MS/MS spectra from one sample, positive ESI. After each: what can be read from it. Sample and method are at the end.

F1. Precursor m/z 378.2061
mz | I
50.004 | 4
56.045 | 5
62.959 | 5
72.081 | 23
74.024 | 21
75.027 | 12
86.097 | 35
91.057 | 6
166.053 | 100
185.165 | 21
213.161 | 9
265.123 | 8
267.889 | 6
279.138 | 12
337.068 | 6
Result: Ion C16H32N3O5S+, likely [M+H]+ of C16H31N3O5S; structure open. Class: Polypeptides. Elutes at 34 s.
Ranked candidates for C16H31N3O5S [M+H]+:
- CC(C)CC(N)C(=O)NC(C(=O)NC(CCS(C)=O)C(=O)O)C(C)C (in silico), p=12%
- CCC(C)C(N)C(=O)NC(C(=O)NC(CCS(C)=O)C(=O)O)C(C)C (in silico), p=7%
- not listed, p=81%
Assigned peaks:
- 72.081 C4H10N+
- 74.024 C2H4NO2+
- 75.027 C3H7S+
- 86.097 C5H12N+
- 166.053 C5H12NO3S+
- 185.165 C10H21N2O+ (C6H11NO4S lost)
- 213.161 C11H21N2O2+ (C5H11NO3S lost)
- 279.138 C11H23N2O4S+ (C5H9NO lost)

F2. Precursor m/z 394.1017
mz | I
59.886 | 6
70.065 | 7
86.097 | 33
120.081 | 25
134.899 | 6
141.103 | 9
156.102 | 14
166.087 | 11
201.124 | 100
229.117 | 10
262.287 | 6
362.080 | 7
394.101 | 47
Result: Low-mass fragments fit 166.087 C9H12NO2+, 156.102 C8H14NO2+, 141.103 C7H13N2O+, 120.081 C8H10N+, 86.097 C5H12N+, 70.065 C4H8N+. Often a marker: 120.081 (phenylalanine immonium), 86.097 (leucine or isoleucine immonium); isomers are possible. Tentative formulas, best first: C18H17N3NaO6+, score 0.13. Elutes at 180 s.

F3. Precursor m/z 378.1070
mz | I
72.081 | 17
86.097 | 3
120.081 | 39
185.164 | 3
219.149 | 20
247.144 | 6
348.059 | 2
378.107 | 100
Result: Low-mass fragments fit 120.081 C8H10N+, 86.097 C5H12N+, 72.081 C4H10N+. Often a marker: 120.081 (phenylalanine immonium); isomers are possible. Tentative formulas, best first: C15H21KN3O6+, score 0.10. Elutes at 196 s.

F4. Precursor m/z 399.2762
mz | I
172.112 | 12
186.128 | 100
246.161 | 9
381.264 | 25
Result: Ion formula probably C23H35N4O2+. Elutes at 197 s.
Assigned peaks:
- 172.112 C12H14N+
- 186.128 C13H16N+
- 246.161 C14H20N3O+ (C9H15NO lost)

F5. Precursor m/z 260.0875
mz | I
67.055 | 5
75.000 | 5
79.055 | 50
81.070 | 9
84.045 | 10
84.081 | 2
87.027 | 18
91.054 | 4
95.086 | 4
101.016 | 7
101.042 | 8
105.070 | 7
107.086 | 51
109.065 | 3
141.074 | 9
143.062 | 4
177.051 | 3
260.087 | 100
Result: Low-mass fragments fit 109.065 C7H9O+, 107.086 C8H11+, 105.070 C8H9+, 91.054 C7H7+, 84.045 C4H6NO+, 81.070 C6H9+, 79.055 C6H7+, 67.055 C5H7+. Often a marker: 84.045 (glutamate or glutamine fragment); isomers are possible. Tentative formulas, best first: C12H19ClNOS+, score 0.38. Elutes at 224 s.

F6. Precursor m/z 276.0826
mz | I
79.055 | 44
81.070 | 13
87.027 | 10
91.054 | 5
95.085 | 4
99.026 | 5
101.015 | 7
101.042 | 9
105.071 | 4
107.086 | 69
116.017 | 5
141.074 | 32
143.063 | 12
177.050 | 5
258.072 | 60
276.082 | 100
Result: Mass differences fit H2O to 258.072. Tentative formulas, best first: C9H14N3O7+, score 0.77. If right, neutral C9H13N3O7, [M+H]+. If C9H14N3O7+: main product ions: 258.072 C9H12N3O6+, 177.050 C5H9N2O5+, 107.086 C8H11+, 105.071 C8H9+, 95.085 C7H11+, 91.054 C7H7+, 81.070 C6H9+, 79.055 C6H7+. Elutes at 227 s.

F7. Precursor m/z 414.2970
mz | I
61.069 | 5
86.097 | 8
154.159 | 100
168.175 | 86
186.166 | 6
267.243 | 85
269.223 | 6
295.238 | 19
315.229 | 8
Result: Tentative formulas, best first: C21H40N3O5+, score 0.80. If right, neutral C21H39N3O5, [M+H]+. If C21H40N3O5+: peaks explained: 315.229 C16H31N2O4+, 295.238 C17H31N2O2+, 269.223 C15H29N2O2+, 267.243 C16H31N2O+, 168.175 C11H22N+, 154.159 C10H20N+, 86.097 C5H12N+. Elutes at 253 s.

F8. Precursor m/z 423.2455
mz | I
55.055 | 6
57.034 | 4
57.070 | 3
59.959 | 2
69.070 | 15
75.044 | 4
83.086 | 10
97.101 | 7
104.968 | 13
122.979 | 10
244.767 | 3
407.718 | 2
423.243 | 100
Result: Low-mass fragments fit 97.101 C7H13+, 83.086 C6H11+, 75.044 C3H7O2+, 69.070 C5H9+, 57.070 C4H9+, 57.034 C3H5O+, 55.055 C4H7+. Elutes at 271 s.

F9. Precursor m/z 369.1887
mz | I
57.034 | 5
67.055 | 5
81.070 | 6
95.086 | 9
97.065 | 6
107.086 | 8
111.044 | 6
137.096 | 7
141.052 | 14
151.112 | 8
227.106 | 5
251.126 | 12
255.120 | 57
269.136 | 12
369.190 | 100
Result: Ion C17H30NaO7+, likely [M+Na]+ of C17H30O7; structure open. A better scan would help confirm this. Elutes at 287 s.
Assigned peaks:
- 57.034 C3H5O+
- 67.055 C5H7+
- 81.070 C6H9+
- 95.086 C7H11+
- 97.065 C6H9O+
- 107.086 C8H11+
- 111.044 C6H7O2+
- 137.096 C9H13O+
- 141.052 C5H10NaO3+
- 151.112 C10H15O+
- 227.106 C15H15O2+ (C2H15NaO5 lost)
- 251.126 C12H20NaO4+ (C5H10O3 lost)
- 255.120 C11H20NaO5+ (C6H10O2 lost)
- 269.136 C12H22NaO5+ (C5H8O2 lost)
- 369.190 C17H30NaO7+ precursor

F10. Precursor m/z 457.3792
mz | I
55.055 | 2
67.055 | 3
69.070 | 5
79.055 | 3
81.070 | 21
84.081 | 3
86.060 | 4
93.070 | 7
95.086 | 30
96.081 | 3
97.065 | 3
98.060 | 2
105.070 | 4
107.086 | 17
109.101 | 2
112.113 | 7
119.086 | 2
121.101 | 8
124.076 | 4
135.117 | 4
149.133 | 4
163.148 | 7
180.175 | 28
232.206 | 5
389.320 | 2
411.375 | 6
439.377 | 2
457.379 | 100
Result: Ion C29H49N2O2+, likely [M+H]+ of C29H48N2O2; structure open. Elutes at 311 s.
Assigned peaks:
- 55.055 C4H7+
- 67.055 C5H7+
- 69.070 C5H9+
- 79.055 C6H7+
- 81.070 C6H9+
- 84.081 C5H10N+
- 86.060 C4H8NO+
- 93.070 C7H9+
- 95.086 C7H11+
- 96.081 C6H10N+
- 97.065 C6H9O+
- 98.060 C5H8NO+
- 105.070 C8H9+
- 107.086 C8H11+
- 109.101 C8H13+
- 112.113 C7H14N+
- 119.086 C9H11+
- 121.101 C9H13+
- 124.076 C7H10NO+
- 135.117 C10H15+
- 149.133 C11H17+
- 163.148 C12H19+
- 180.175 C12H22N+
- 232.206 C16H26N+
- 457.379 C29H49N2O2+ precursor

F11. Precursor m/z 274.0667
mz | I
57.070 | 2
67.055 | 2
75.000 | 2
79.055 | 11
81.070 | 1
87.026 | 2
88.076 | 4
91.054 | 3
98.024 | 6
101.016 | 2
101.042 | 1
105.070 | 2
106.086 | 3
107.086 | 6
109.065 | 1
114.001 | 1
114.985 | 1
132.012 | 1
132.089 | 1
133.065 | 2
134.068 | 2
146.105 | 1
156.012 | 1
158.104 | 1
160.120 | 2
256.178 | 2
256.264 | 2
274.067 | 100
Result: Tentative formulas, best first: C12H17ClNO2S+, score 0.53. If right, neutral C12H16ClNO2S, [M+H]+. If C12H17ClNO2S+: fragment formulas: 156.012 C6H6NO2S+, 133.065 C9H9O+, 132.012 C4H6NO2S+, 114.985 C4H3O2S+, 114.001 C4H4NOS+, 109.065 C7H9O+, 107.086 C8H11+, 106.086 C4H12NO2+, 105.070 C8H9+, 101.042 C5H9S+, 101.016 C5H6Cl+, 98.024 C4H4NO2+, 91.054 C7H7+, 88.076 C4H10NO+, 87.026 C4H7S+, 81.070 C6H9+, 79.055 C6H7+, 75.000 C3H4Cl+, 67.055 C5H7+, 57.070 C4H9+. Elutes at 316 s.

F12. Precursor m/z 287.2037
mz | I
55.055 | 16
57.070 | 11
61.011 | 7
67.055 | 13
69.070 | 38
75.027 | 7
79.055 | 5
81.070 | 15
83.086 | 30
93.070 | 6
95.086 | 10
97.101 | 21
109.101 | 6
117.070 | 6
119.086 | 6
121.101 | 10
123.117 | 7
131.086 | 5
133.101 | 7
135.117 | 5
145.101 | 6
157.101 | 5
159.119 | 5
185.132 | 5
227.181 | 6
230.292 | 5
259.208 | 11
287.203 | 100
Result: Mass differences fit CO to 259.208. Tentative formulas, best first: C16H31O2S+, score 0.52. If C16H31O2S+: assigned ions: 145.101 C11H13+, 135.117 C10H15+, 133.101 C10H13+, 131.086 C10H11+, 123.117 C9H15+, 121.101 C9H13+, 119.086 C9H11+, 117.070 C9H9+, 109.101 C8H13+, 97.101 C7H13+, 95.086 C7H11+, 93.070 C7H9+, 83.086 C6H11+, 81.070 C6H9+, 79.055 C6H7+, 75.027 C3H7S+, 69.070 C5H9+, 67.055 C5H7+, 61.011 C2H5S+, 57.070 C4H9+, 55.055 C4H7+. Elutes at 327 s.

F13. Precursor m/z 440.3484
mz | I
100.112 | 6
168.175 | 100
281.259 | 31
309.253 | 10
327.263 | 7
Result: Ion formula probably C24H46N3O4+. This ion alone may not settle the call. Elutes at 345 s.
Assigned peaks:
- 100.112 C6H14N+
- 168.175 C11H22N+
- 281.259 C17H33N2O+ (C7H13NO3 lost)
- 309.253 C18H33N2O2+ (C6H13NO2 lost)

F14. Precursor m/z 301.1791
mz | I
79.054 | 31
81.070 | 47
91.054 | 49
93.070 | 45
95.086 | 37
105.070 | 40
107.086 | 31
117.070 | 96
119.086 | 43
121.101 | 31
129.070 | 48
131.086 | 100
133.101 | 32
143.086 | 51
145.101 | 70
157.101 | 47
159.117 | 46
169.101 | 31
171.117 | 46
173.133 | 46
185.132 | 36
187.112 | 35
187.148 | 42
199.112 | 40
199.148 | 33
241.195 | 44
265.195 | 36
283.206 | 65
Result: Ion formula probably C17H26NaO3+. Elutes at 355 s.
Assigned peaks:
- 79.054 C6H7+
- 81.070 C6H9+
- 91.054 C7H7+
- 93.070 C7H9+
- 95.086 C7H11+
- 105.070 C8H9+ (C9H17NaO3 lost)
- 107.086 C8H11+ (C9H15NaO3 lost)
- 117.070 C9H9+ (C8H17NaO3 lost)
- 119.086 C9H11+ (C8H15NaO3 lost)
- 121.101 C9H13+ (C8H13NaO3 lost)
- 129.070 C10H9+ (C7H17NaO3 lost)
- 131.086 C10H11+ (C7H15NaO3 lost)
- 133.101 C10H13+ (C7H13NaO3 lost)
- 143.086 C11H11+ (C6H15NaO3 lost)
- 145.101 C11H13+ (C6H13NaO3 lost)
- 157.101 C12H13+ (C5H13NaO3 lost)
- 159.117 C12H15+ (C5H11NaO3 lost)
- 171.117 C13H15+ (C4H11NaO3 lost)
- 173.133 C13H17+ (C4H9NaO3 lost)
- 185.132 C14H17+ (C3H9NaO3 lost)
- 187.112 C13H15O+ (C4H11NaO2 lost)
- 187.148 C14H19+ (C3H7NaO3 lost)
- 199.112 C14H15O+ (C3H11NaO2 lost)
- 199.148 C15H19+ (C2H7NaO3 lost)

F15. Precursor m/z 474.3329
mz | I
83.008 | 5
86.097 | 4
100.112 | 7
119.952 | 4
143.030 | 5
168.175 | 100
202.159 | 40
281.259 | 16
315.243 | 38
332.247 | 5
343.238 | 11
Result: Ion C27H44N3O4+, likely [M+H]+ of C27H43N3O4; structure open. Class: Carboxylic acids and derivatives. Elutes at 356 s.
Assigned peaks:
- 86.097 C5H12N+
- 100.112 C6H14N+
- 168.175 C11H22N+
- 202.159 C14H20N+
- 281.259 C17H33N2O+ (C10H11NO3 lost)
- 315.243 C20H31N2O+ (C7H13NO3 lost)
- 343.238 C21H31N2O2+ (C6H13NO2 lost)

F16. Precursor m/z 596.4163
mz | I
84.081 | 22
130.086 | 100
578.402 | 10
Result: Ion formula probably C33H58NO8+. Elutes at 389 s.
Ranked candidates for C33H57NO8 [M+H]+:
- COC1C(C)CCC(CC(C)C(OC(=O)C2CCCCN2C(=O)C(=O)C2(O)OC(C(C)C)C(C)CC2C)C(C)C)C1O, p=42%
- not listed, p=58%
Assigned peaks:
- 84.081 C5H10N+
- 130.086 C6H12NO2+

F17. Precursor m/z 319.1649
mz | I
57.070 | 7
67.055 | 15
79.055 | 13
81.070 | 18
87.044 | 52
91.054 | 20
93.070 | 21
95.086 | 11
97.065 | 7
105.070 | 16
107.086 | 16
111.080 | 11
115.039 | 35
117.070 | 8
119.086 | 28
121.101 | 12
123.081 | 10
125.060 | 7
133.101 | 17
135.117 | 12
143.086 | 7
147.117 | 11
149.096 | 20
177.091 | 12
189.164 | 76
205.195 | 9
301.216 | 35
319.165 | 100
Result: Low-mass fragments fit 149.096 C10H13O+, 147.117 C11H15+, 143.086 C11H11+, 135.117 C10H15+, 133.101 C10H13+, 125.060 C7H9O2+, 123.081 C8H11O+, 121.101 C9H13+, 119.086 C9H11+, 117.070 C9H9+, 115.039 C5H7O3+, 111.080 C7H11O+, 107.086 C8H11+, 105.070 C8H9+, 97.065 C6H9O+, 95.086 C7H11+, 93.070 C7H9+, 91.054 C7H7+, 87.044 C4H7O2+, 81.070 C6H9+, 79.055 C6H7+, 67.055 C5H7+, 57.070 C4H9+. Often a marker: 91.054 (benzyl or tropylium); isomers are possible. Elutes at 418 s.

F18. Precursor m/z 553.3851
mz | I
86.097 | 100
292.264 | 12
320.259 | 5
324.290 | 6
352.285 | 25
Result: Tentative formulas, best first: C30H53N2O7+, score 0.76. If C30H53N2O7+: peaks explained: 352.285 C21H38NO3+, 324.290 C20H38NO2+, 320.259 C20H34NO2+, 292.264 C19H34NO+, 86.097 C5H12N+. Elutes at 445 s.

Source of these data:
Source given for the study: environmental samples
Acquired on: Q Exactive
Run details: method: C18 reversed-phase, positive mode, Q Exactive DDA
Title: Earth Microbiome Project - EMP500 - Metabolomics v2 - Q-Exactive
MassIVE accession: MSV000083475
